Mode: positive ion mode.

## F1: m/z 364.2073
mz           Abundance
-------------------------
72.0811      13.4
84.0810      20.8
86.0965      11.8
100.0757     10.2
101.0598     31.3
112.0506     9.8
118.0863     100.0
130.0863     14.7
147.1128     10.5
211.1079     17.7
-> Low-mass fragments fit 147.1128 C6H15N2O2+, 118.0863 C5H12NO2+, 86.0965 C5H12N+, 84.0810 C5H10N+, 72.0811 C4H10N+. Commonly read as 84.0810 (lysine or pipecolate immonium), though other structures fit. Tentative formulas, best first: C15H30N3O7+, score 0.14. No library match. Eluted at 21 s.

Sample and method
Sample origin: Mus musculus
Acquired on: Q Exactive
Preparation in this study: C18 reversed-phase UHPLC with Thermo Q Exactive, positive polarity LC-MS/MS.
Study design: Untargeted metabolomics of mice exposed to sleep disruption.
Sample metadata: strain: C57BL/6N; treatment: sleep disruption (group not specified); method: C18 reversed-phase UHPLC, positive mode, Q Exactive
Project: ONR MouseStudy
Repository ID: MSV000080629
